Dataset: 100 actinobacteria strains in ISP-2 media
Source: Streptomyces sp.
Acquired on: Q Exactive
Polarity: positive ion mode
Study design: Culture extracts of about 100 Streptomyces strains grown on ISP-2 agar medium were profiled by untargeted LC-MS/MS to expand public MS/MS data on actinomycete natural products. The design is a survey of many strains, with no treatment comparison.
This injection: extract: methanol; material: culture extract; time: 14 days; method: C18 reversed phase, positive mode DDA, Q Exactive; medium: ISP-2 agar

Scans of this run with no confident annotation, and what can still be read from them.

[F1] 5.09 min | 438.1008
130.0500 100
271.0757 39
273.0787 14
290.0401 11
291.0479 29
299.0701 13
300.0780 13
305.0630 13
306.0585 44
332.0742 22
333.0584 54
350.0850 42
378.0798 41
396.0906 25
Ion C23H20NO6S+, likely [M+H]+ of C23H19NO6S; structure open.
Annotated peaks: 396.0906 C21H18NO5S+; 378.0798 C21H16NO4S+; 350.0850 C20H16NO3S+; 333.0584 C20H13O3S+; 332.0742 C20H14NO2S+; 306.0585 C18H12NO2S+; 305.0630 C19H13O2S+; 300.0780 C20H12O3+•; 299.0701 C20H11O3+; 291.0479 C18H11O2S+; 290.0401 C18H10O2S+•; 271.0757 C19H11O2+; 130.0500 C5H8NO3+

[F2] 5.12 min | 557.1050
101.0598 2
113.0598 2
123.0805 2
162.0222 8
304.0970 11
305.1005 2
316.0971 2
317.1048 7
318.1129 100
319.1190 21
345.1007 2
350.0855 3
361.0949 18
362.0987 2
Tentative formulas, best first: C22H25N2O13S+ (score 0.12, explains 100%).

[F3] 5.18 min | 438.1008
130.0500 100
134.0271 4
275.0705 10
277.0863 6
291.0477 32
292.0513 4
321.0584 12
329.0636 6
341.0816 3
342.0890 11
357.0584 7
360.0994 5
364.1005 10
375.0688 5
Ion C23H20NO6S+, likely [M+H]+ of C23H19NO6S; structure open.
Annotated peaks: 375.0688 C22H15O4S+; 364.1005 C21H18NO3S+; 357.0584 C22H13O3S+; 342.0890 C22H14O4+•; 329.0636 C21H13O2S+; 321.0584 C19H13O3S+; 291.0477 C18H11O2S+; 277.0863 C18H13O3+; 275.0705 C18H11O3+; 130.0500 C5H8NO3+
Ranked candidates for C23H19NO6S [M+H]+: CC(=O)NC(CSC1=C2C(=O)c3ccccc3C(O)=C2c2c(O)cc(C)cc21)C(=O)O (in silico): 0.08; CC(=O)NC(CSC1=C2C(=O)c3c(O)cccc3C(O)=C2c2ccc(C)cc21)C(=O)O (in silico): 0.06; other: 0.86

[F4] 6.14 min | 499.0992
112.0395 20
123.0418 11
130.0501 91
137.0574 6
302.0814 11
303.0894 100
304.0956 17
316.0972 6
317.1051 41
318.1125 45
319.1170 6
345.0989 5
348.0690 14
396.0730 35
Small ions: 130.0501 C5H8NO3+, 112.0395 C5H6NO2+.

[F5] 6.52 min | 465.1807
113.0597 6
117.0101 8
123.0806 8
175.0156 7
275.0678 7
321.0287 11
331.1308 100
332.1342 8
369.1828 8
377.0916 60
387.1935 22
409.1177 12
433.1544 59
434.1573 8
Neutral losses: CH4O to 433.1544, C4H8 to 409.1177. Small ions: 123.0806 C8H11O+.

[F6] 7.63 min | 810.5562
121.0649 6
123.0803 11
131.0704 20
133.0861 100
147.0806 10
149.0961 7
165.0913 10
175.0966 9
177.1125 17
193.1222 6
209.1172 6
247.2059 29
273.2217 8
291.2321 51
Tentatively CCCCCCCCCc1ccc(OCCOCCOCCOCCOCCOCCOCCOCCOCCOCCOCCOCCOCCO)cc1 or a related isomer (C41H76O14, [M+NH4]+).
Annotated peaks: 291.2321 C19H31O2+; 273.2217 C19H29O+; 247.2059 C17H27O+; 209.1172 C12H17O3+; 193.1222 C12H17O2+; 177.1125 C8H17O4+; 175.0966 C8H15O4+; 165.0913 C10H13O2+; 149.0961 C10H13O+; 147.0806 C10H11O+; 133.0861 C6H13O3+; 131.0704 C6H11O3+; 123.0803 C8H11O+; 121.0649 C8H9O+
Ranked candidates for C41H76O14 [M+NH4]+: CCCCCCCCCc1ccc(OCCOCCOCCOCCOCCOCCOCCOCCOCCOCCOCCOCCOCCO)cc1: 0.38; CCC(C)CCC(CC)c1ccc(OCCOCCOCCOCCOCCOCCOCCOCCOCCOCCOCCOCCOCCO)cc1: 0.06; CCCCCCC(C)(C)c1ccc(OCCOCCOCCOCCOCCOCCOCCOCCOCCOCCOCCOCCOCCO)cc1: 0.05; CCCCCC(C)(CC)c1ccc(OCCOCCOCCOCCOCCOCCOCCOCCOCCOCCOCCOCCOCCO)cc1: 0.04; other: 0.47

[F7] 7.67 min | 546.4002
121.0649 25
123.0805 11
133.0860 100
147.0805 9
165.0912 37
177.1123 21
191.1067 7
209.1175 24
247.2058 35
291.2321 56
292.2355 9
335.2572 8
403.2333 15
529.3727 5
Tentatively CCCCCCCCCc1ccc(OCCOCCOCCOCCOCCOCCOCCO)cc1 or a related isomer (C29H52O8, [M+NH4]+).
Annotated peaks: 529.3727 C29H53O8+; 403.2333 C20H35O8+; 291.2321 C19H31O2+; 247.2058 C17H27O+; 209.1175 C12H17O3+; 191.1067 C12H15O2+; 165.0912 C10H13O2+; 147.0805 C10H11O+; 123.0805 C8H11O+; 121.0649 C8H9O+
Ranked candidates for C29H52O8 [M+NH4]+: CCCCCCCCCc1ccc(OCCOCCOCCOCCOCCOCCOCCO)cc1: 0.21; CCCCCCC(C)(C)c1ccc(OCCOCCOCCOCCOCCOCCOCCO)cc1: 0.17; other: 0.62

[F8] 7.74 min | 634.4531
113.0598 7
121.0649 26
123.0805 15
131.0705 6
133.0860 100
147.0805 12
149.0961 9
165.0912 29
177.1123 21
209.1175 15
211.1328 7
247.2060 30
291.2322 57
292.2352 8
[M+NH4]+ of C33H60O10; best candidate, uncertain: Nonoxynol-9, CCCCCCCCCc1ccc(OCCOCCOCCOCCOCCOCCOCCOCCOCCO)cc1.
Annotated peaks: 291.2322 C19H31O2+; 247.2060 C17H27O+; 211.1328 C12H19O3+; 209.1175 C12H17O3+; 177.1123 C8H17O4+; 165.0912 C10H13O2+; 149.0961 C10H13O+; 147.0805 C10H11O+; 133.0860 C6H13O3+; 131.0705 C6H11O3+; 123.0805 C8H11O+; 121.0649 C8H9O+; 113.0598 C6H9O2+
Ranked candidates for C33H60O10 [M+NH4]+: Nonoxynol-9, CCCCCCCCCc1ccc(OCCOCCOCCOCCOCCOCCOCCOCCOCCO)cc1: 0.64; CCC(C)CC(C)(CC)c1ccc(OCCOCCOCCOCCOCCOCCOCCOCCOCCO)cc1: 0.06; CCC(C)CCC(CC)c1ccc(OCCOCCOCCOCCOCCOCCOCCOCCOCCO)cc1: 0.05; CCCCCCC(C)(C)c1ccc(OCCOCCOCCOCCOCCOCCOCCOCCOCCO)cc1: 0.04; other: 0.21

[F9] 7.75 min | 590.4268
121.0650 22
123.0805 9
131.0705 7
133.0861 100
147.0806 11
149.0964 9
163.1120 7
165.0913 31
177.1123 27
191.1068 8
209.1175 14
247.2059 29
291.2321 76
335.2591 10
Tentatively CCCCCCCCCc1ccc(OCCOCCOCCOCCOCCOCCOCCOCCO)cc1 or a related isomer (C31H56O9, [M+NH4]+).
Annotated peaks: 291.2321 C19H31O2+; 247.2059 C17H27O+; 209.1175 C12H17O3+; 191.1068 C12H15O2+; 165.0913 C10H13O2+; 163.1120 C11H15O+; 149.0964 C10H13O+; 147.0806 C10H11O+; 131.0705 C6H11O3+; 123.0805 C8H11O+; 121.0650 C8H9O+
Ranked candidates for C31H56O9 [M+NH4]+: CCCCCCCCCc1ccc(OCCOCCOCCOCCOCCOCCOCCOCCO)cc1: 0.32; CCCCCCC(C)(C)c1ccc(OCCOCCOCCOCCOCCOCCOCCOCCO)cc1: 0.06; CCC(C)CCC(CC)c1ccc(OCCOCCOCCOCCOCCOCCOCCOCCO)cc1: 0.04; CCCCC(CCCC)c1ccc(OCCOCCOCCOCCOCCOCCOCCOCCO)cc1: 0.04; CCCCCC(C)(CC)c1ccc(OCCOCCOCCOCCOCCOCCOCCOCCO)cc1: 0.03; other: 0.51

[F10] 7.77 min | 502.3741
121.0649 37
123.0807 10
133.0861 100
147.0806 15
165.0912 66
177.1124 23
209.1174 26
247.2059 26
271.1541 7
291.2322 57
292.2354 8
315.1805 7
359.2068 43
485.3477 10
Tentatively CCCCCCCCCc1ccc(OCCOCCOCCOCCOCCOCCO)cc1 or a related isomer (C27H48O7, [M+NH4]+).
Annotated peaks: 485.3477 C27H49O7+; 359.2068 C18H31O7+; 315.1805 C16H27O6+; 271.1541 C14H23O5+; 247.2059 C17H27O+; 209.1174 C12H17O3+; 165.0912 C10H13O2+; 147.0806 C10H11O+; 123.0807 C8H11O+; 121.0649 C8H9O+
Ranked candidates for C27H48O7 [M+NH4]+: CCCCCCCCCc1ccc(OCCOCCOCCOCCOCCOCCO)cc1: 0.37; CCCCCCC(C)(C)c1ccc(OCCOCCOCCOCCOCCOCCO)cc1: 0.29; CCC(C)CCC(CC)c1ccc(OCCOCCOCCOCCOCCOCCO)cc1: 0.04; other: 0.30

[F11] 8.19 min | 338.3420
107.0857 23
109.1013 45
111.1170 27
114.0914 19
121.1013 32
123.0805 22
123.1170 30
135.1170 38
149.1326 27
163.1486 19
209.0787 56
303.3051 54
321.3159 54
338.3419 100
A weak lead: FA 22:1 amide, C22H43NO, [M+H]+.
Annotated peaks: 338.3419 precursor; 321.3159 C22H41O+; 303.3051 C22H39+; 163.1486 C12H19+; 149.1326 C11H17+; 135.1170 C10H15+; 123.1170 C9H15+; 123.0805 C8H11O+; 121.1013 C9H13+; 114.0914 C6H12NO+; 111.1170 C8H15+; 109.1013 C8H13+; 107.0857 C8H11+

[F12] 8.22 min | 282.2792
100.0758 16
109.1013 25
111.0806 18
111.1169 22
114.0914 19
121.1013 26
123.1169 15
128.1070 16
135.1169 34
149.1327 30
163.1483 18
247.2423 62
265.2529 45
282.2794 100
A weak lead: FA 18:1 amide, C18H35NO, [M+H]+.
Annotated peaks: 282.2794 precursor; 265.2529 C18H33O+; 247.2423 C18H31+; 149.1327 C11H17+; 135.1169 C10H15+; 128.1070 C7H14NO+; 123.1169 C9H15+; 121.1013 C9H13+; 114.0914 C6H12NO+; 111.1169 C8H15+; 111.0806 C7H11O+; 109.1013 C8H13+; 100.0758 C5H10NO+

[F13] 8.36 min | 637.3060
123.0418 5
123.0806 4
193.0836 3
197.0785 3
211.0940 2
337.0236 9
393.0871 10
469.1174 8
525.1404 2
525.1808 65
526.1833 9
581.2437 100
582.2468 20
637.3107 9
Tentative formulas, best first: C27H50NaO15+ (score 0.18, explains 87%). Neutral losses: C4H8 to 581.2437.

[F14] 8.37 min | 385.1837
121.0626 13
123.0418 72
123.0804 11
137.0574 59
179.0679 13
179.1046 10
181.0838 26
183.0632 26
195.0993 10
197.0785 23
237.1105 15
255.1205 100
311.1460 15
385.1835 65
Tentative composition C17H30NaO8+.
Annotated peaks: 385.1835 precursor; 311.1460 C14H24NaO6+; 255.1205 C11H20NaO5+; 237.1105 C11H18NaO4+; 197.0785 C8H14NaO4+; 195.0993 C9H16NaO3+; 183.0632 C7H12NaO4+; 181.0838 C8H14NaO3+; 179.1046 C9H16NaO2+; 179.0679 C8H12NaO3+; 137.0574 C6H10NaO2+; 123.0804 C8H11O+; 123.0418 C5H8NaO2+; 121.0626 C6H10NaO+

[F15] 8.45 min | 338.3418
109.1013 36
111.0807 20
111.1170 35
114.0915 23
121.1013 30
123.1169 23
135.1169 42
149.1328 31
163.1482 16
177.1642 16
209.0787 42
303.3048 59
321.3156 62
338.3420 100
A weak lead: FA 22:1 amide, C22H43NO, [M+H]+.
Annotated peaks: 338.3420 precursor; 321.3156 C22H41O+; 303.3048 C22H39+; 177.1642 C13H21+; 163.1482 C12H19+; 149.1328 C11H17+; 135.1169 C10H15+; 123.1169 C9H15+; 121.1013 C9H13+; 114.0915 C6H12NO+; 111.1170 C8H15+; 111.0807 C7H11O+; 109.1013 C8H13+

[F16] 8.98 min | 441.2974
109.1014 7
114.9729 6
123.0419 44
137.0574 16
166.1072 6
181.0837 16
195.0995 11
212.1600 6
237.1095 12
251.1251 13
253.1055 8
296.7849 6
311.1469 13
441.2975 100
Tentative composition C26H42NaO4+. A better scan would help confirm this.
Annotated peaks: 441.2975 precursor; 251.1251 C12H20NaO4+; 237.1095 C11H18NaO4+; 195.0995 C9H16NaO3+; 181.0837 C8H14NaO3+; 137.0574 C6H10NaO2+; 123.0419 C5H8NaO2+; 109.1014 C8H13+
Ranked candidates for C26H42O4 [M+Na]+: Diisononyl phthalate, CC(C)CCCCCCOC(=O)c1ccccc1C(=O)OCCCCCCC(C)C: 0.24; other: 0.76

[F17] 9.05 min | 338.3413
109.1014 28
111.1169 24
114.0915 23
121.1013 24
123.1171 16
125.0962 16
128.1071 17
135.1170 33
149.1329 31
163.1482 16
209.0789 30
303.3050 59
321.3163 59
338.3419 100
A weak lead: FA 22:1 amide, C22H43NO, [M+H]+.
Annotated peaks: 338.3419 precursor; 321.3163 C22H41O+; 303.3050 C22H39+; 163.1482 C12H19+; 149.1329 C11H17+; 135.1170 C10H15+; 128.1071 C7H14NO+; 125.0962 C8H13O+; 123.1171 C9H15+; 121.1013 C9H13+; 114.0915 C6H12NO+; 111.1169 C8H15+; 109.1014 C8H13+

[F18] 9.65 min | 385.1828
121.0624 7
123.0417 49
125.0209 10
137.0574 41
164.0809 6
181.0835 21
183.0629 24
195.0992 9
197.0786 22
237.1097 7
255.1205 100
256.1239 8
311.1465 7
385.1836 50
Tentative composition C17H30NaO8+.
Annotated peaks: 385.1836 precursor; 311.1465 C14H24NaO6+; 255.1205 C11H20NaO5+; 237.1097 C11H18NaO4+; 197.0786 C8H14NaO4+; 195.0992 C9H16NaO3+; 183.0629 C7H12NaO4+; 181.0835 C8H14NaO3+; 137.0574 C6H10NaO2+; 125.0209 C4H6NaO3+; 123.0417 C5H8NaO2+; 121.0624 C6H10NaO+

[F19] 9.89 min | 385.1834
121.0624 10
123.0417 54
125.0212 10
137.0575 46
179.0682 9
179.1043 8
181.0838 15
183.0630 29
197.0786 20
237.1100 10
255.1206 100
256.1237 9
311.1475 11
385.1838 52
Tentative composition C17H30NaO8+.
Annotated peaks: 385.1838 precursor; 255.1206 C11H20NaO5+; 237.1100 C11H18NaO4+; 197.0786 C8H14NaO4+; 183.0630 C7H12NaO4+; 181.0838 C8H14NaO3+; 179.1043 C9H16NaO2+; 179.0682 C8H12NaO3+; 137.0575 C6H10NaO2+; 125.0212 C4H6NaO3+; 123.0417 C5H8NaO2+; 121.0624 C6H10NaO+

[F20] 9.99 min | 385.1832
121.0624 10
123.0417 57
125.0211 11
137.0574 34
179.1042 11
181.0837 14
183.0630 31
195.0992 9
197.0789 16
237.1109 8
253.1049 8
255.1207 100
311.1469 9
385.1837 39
Tentative composition C17H30NaO8+.
Annotated peaks: 385.1837 precursor; 311.1469 C14H24NaO6+; 255.1207 C11H20NaO5+; 253.1049 C11H18NaO5+; 237.1109 C11H18NaO4+; 197.0789 C8H14NaO4+; 195.0992 C9H16NaO3+; 183.0630 C7H12NaO4+; 181.0837 C8H14NaO3+; 179.1042 C9H16NaO2+; 137.0574 C6H10NaO2+; 125.0211 C4H6NaO3+; 123.0417 C5H8NaO2+; 121.0624 C6H10NaO+

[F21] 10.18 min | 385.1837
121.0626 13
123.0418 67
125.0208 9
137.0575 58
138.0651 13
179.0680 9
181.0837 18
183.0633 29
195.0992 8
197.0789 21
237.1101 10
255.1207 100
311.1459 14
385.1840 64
Tentative composition C17H30NaO8+.
Annotated peaks: 385.1840 precursor; 311.1459 C14H24NaO6+; 255.1207 C11H20NaO5+; 237.1101 C11H18NaO4+; 197.0789 C8H14NaO4+; 195.0992 C9H16NaO3+; 183.0633 C7H12NaO4+; 181.0837 C8H14NaO3+; 179.0680 C8H12NaO3+; 137.0575 C6H10NaO2+; 125.0208 C4H6NaO3+; 123.0418 C5H8NaO2+; 121.0626 C6H10NaO+

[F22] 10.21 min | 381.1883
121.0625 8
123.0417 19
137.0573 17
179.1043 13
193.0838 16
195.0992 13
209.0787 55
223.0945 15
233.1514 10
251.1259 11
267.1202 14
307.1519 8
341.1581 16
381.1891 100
Ion C18H30NaO7+, likely [M+Na]+ of C18H30O7; structure open.
Annotated peaks: 381.1891 precursor; 307.1519 C15H24NaO5+; 267.1202 C12H20NaO5+; 251.1259 C12H20NaO4+; 233.1514 C13H22NaO2+; 223.0945 C10H16NaO4+; 209.0787 C9H14NaO4+; 195.0992 C9H16NaO3+; 193.0838 C9H14NaO3+; 179.1043 C9H16NaO2+; 137.0573 C6H10NaO2+; 123.0417 C5H8NaO2+; 121.0625 C6H10NaO+

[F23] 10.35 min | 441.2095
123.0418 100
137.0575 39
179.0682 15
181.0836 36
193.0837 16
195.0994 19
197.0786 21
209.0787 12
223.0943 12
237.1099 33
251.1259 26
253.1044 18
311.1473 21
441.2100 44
Ion C20H34NaO9+, likely [M+Na]+ of C20H34O9; structure open.
Annotated peaks: 441.2100 precursor; 253.1044 C11H18NaO5+; 251.1259 C12H20NaO4+; 237.1099 C11H18NaO4+; 223.0943 C10H16NaO4+; 209.0787 C9H14NaO4+; 197.0786 C8H14NaO4+; 195.0994 C9H16NaO3+; 193.0837 C9H14NaO3+; 181.0836 C8H14NaO3+; 179.0682 C8H12NaO3+; 137.0575 C6H10NaO2+; 123.0418 C5H8NaO2+

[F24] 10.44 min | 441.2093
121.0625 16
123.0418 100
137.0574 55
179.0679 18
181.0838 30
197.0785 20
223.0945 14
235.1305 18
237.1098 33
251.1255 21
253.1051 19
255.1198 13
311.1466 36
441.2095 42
Ion C20H34NaO9+, likely [M+Na]+ of C20H34O9; structure open.
Annotated peaks: 441.2095 precursor; 311.1466 C14H24NaO6+; 255.1198 C11H20NaO5+; 253.1051 C11H18NaO5+; 251.1255 C12H20NaO4+; 237.1098 C11H18NaO4+; 235.1305 C12H20NaO3+; 223.0945 C10H16NaO4+; 197.0785 C8H14NaO4+; 181.0838 C8H14NaO3+; 179.0679 C8H12NaO3+; 137.0574 C6H10NaO2+; 123.0418 C5H8NaO2+; 121.0625 C6H10NaO+

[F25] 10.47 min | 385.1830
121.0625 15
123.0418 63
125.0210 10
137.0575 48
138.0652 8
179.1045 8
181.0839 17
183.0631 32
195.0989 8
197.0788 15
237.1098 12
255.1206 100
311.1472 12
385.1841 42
Tentative composition C17H30NaO8+.
Annotated peaks: 385.1841 precursor; 311.1472 C14H24NaO6+; 255.1206 C11H20NaO5+; 237.1098 C11H18NaO4+; 197.0788 C8H14NaO4+; 195.0989 C9H16NaO3+; 183.0631 C7H12NaO4+; 181.0839 C8H14NaO3+; 179.1045 C9H16NaO2+; 137.0575 C6H10NaO2+; 125.0210 C4H6NaO3+; 123.0418 C5H8NaO2+; 121.0625 C6H10NaO+

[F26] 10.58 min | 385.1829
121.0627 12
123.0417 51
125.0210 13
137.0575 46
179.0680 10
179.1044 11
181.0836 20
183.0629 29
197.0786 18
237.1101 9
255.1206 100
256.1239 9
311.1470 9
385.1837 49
Tentative composition C17H30NaO8+.
Annotated peaks: 385.1837 precursor; 311.1470 C14H24NaO6+; 255.1206 C11H20NaO5+; 237.1101 C11H18NaO4+; 197.0786 C8H14NaO4+; 183.0629 C7H12NaO4+; 181.0836 C8H14NaO3+; 179.1044 C9H16NaO2+; 179.0680 C8H12NaO3+; 137.0575 C6H10NaO2+; 125.0210 C4H6NaO3+; 123.0417 C5H8NaO2+; 121.0627 C6H10NaO+

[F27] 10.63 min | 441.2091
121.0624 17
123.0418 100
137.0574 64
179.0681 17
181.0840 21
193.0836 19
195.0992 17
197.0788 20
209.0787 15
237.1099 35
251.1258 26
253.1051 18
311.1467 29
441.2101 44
Ion C20H34NaO9+, likely [M+Na]+ of C20H34O9; structure open.
Annotated peaks: 441.2101 precursor; 311.1467 C14H24NaO6+; 253.1051 C11H18NaO5+; 251.1258 C12H20NaO4+; 237.1099 C11H18NaO4+; 209.0787 C9H14NaO4+; 197.0788 C8H14NaO4+; 195.0992 C9H16NaO3+; 193.0836 C9H14NaO3+; 181.0840 C8H14NaO3+; 179.0681 C8H12NaO3+; 137.0574 C6H10NaO2+; 123.0418 C5H8NaO2+; 121.0624 C6H10NaO+
